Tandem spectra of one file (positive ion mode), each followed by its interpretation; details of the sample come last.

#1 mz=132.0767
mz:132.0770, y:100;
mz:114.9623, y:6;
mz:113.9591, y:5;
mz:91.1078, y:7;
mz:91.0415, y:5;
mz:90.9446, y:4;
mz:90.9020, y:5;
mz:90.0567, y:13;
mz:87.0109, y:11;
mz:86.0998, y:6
Best ion formula, uncertain: C4H10N3O2+. Elutes at 1.2 min.

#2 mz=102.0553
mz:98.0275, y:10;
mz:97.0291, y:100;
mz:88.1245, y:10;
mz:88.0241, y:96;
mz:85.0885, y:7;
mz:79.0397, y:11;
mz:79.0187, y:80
Ion formula C4H8NO2+; adduct and structure open. Much of the strong signal is not assigned to this ion. Elutes at 2.4 min.

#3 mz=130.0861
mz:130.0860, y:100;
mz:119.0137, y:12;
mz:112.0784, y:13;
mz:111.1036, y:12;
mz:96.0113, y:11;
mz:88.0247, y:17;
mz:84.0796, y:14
Likely formula C6H11NO2 ([M+H]+, ion C6H12NO2+). Elutes at 2.7 min.

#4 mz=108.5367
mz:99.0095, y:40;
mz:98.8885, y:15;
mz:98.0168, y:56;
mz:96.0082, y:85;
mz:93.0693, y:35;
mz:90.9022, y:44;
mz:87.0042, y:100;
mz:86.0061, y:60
Unknown. Elutes at 3.3 min.

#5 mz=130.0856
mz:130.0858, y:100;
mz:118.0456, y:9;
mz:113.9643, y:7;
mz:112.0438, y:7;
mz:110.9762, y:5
Ion formula C6H12NO2+; adduct and structure open. Elutes at 3.6 min.

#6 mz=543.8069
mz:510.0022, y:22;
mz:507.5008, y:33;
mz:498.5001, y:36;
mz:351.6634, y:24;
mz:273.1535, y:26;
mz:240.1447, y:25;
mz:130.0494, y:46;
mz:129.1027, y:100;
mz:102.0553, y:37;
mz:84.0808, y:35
Not annotated. Elutes at 3.7 min.

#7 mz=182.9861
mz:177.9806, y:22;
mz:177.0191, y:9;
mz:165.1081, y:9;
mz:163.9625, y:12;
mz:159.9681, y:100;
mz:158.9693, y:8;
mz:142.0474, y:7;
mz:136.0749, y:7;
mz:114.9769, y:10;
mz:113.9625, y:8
Reads as inorganic or metal-containing ion. A better scan would help confirm this. Confidence 0.62. Elutes at 3.7 min.

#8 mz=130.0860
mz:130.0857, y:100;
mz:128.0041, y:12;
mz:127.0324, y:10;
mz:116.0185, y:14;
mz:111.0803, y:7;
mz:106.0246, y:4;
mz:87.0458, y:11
Best ion formula, uncertain: C6H12NO2+. Elutes at 4.4 min.

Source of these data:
Acquired on: maXis
Run details: run type: pooled QC
Dataset: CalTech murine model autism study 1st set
